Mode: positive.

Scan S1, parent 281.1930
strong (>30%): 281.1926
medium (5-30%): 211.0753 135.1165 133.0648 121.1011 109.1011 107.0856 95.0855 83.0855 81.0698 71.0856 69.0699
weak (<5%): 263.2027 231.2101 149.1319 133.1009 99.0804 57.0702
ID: Small ions: 149.1319 C11H17+, 135.1165 C10H15+, 133.1009 C10H13+, 121.1011 C9H13+, 109.1011 C8H13+, 107.0856 C8H11+, 99.0804 C6H11O+, 95.0855 C7H11+, 83.0855 C6H11+, 81.0698 C6H9+, 71.0856 C5H11+, 69.0699 C5H9+, 57.0702 C4H9+. Tentative formulas, best first: C17H29OS+, score 0.31. tR 6.3 min.

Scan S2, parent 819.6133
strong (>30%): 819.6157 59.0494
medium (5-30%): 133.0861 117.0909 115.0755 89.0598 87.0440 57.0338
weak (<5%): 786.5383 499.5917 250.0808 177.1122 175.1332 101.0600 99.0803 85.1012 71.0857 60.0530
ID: Small ions: 133.0861 C6H13O3+, 117.0909 C6H13O2+, 115.0755 C6H11O2+, 99.0803 C6H11O+, 89.0598 C4H9O2+, 87.0440 C4H7O2+, 85.1012 C6H13+, 71.0857 C5H11+, 59.0494 C3H7O+, 57.0338 C3H5O+. tR 9.6 min.

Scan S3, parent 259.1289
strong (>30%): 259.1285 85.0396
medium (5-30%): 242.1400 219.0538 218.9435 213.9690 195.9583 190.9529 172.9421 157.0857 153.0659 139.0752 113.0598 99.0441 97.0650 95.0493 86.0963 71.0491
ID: Ion formula probably C11H19N2O5+. tR 0.5 min.
Peak assignments: 259.1285: precursor; 157.0857: C8H13O3+; 153.0659: C7H9N2O2+; 139.0752: C8H11O2+; 113.0598: C6H9O2+; 99.0441: C5H7O2+; 97.0650: C6H9O+; 95.0493: C6H7O+; 86.0963: C5H12N+; 85.0396: C3H5N2O+; 71.0491: C4H7O+

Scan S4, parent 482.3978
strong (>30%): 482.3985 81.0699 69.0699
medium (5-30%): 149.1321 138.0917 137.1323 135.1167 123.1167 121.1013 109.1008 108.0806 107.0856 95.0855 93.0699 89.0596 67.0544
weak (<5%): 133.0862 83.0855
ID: Tentative formulas, best first: C32H52NO2+, score 0.69. Under C32H52NO2+: assigned ions: 149.1321 C11H17+, 138.0917 C8H12NO+, 137.1323 C10H17+, 135.1167 C10H15+, 123.1167 C9H15+, 121.1013 C9H13+, 109.1008 C8H13+, 108.0806 C7H10N+, 107.0856 C8H11+, 95.0855 C7H11+, 93.0699 C7H9+, 83.0855 C6H11+, 81.0699 C6H9+, 69.0699 C5H9+, 67.0544 C5H7+. tR 11.6 min.

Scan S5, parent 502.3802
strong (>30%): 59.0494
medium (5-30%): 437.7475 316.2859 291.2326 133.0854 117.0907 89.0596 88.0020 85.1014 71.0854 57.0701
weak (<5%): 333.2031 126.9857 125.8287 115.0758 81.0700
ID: Small ions: 133.0854 C6H13O3+, 117.0907 C6H13O2+, 89.0596 C4H9O2+, 85.1014 C6H13+, 71.0854 C5H11+, 59.0494 C3H7O+, 57.0701 C4H9+. Tentative formulas, best first: C31H53NO2P+, score 0.17. tR 9.2 min.

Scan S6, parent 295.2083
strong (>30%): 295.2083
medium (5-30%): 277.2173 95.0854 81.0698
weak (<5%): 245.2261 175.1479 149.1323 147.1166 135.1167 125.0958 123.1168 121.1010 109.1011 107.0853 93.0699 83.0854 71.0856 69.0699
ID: Small ions: 149.1323 C11H17+, 147.1166 C11H15+, 135.1167 C10H15+, 125.0958 C8H13O+, 123.1168 C9H15+, 121.1010 C9H13+, 109.1011 C8H13+, 107.0853 C8H11+, 95.0854 C7H11+, 93.0699 C7H9+, 83.0854 C6H11+, 81.0698 C6H9+, 71.0856 C5H11+, 69.0699 C5H9+. tR 6.5 min.

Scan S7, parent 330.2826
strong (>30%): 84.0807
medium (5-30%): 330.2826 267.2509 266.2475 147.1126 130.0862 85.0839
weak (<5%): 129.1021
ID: Ion formula probably C18H37N2O3+. The selected precursor is its M+1 isotope peak. tR 5.1 min.

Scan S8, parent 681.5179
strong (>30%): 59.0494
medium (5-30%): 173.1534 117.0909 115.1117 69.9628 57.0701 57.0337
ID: Small ions: 173.1534 C10H21O2+, 117.0909 C6H13O2+, 115.1117 C7H15O+, 59.0494 C3H7O+, 57.0701 C4H9+, 57.0337 C3H5O+. tR 10.5 min.

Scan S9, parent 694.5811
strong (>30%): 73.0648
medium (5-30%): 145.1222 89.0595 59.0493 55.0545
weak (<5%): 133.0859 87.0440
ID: Ion formula probably C38H80NO9+. tR 8.7 min.
Peak assignments: 145.1222: C8H17O2+; 73.0648: C4H9O+; 59.0493: C3H7O+; 55.0545: C4H7+

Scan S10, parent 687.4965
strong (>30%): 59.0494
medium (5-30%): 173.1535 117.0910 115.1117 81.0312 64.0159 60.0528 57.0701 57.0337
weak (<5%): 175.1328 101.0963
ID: Tentative formulas, best first: C38H72O8P+, score 0.62; C45H67O5+, score 0.19; C37H71N2O7S+, score 0.14. If right, neutral C38H71O8P, [M+H]+. Under C38H72O8P+: fragment formulas: 173.1535 C10H21O2+, 117.0910 C6H13O2+, 115.1117 C7H15O+, 101.0963 C6H13O+, 59.0494 C3H7O+, 57.0701 C4H9+, 57.0337 C3H5O+. tR 10.3 min.

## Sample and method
Source given for the study: built environment
Instrument: Q Exactive
Study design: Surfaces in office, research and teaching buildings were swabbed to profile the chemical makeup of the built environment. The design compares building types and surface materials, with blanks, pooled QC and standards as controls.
Material: metal surface swab
Method: C18 positive ESI Q Exactive Plus
Setting: office building
Extract: 50% ethanol
Surface location: WomensRestroom_DoorHandle
Study: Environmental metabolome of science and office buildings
Tags: built environment
MassIVE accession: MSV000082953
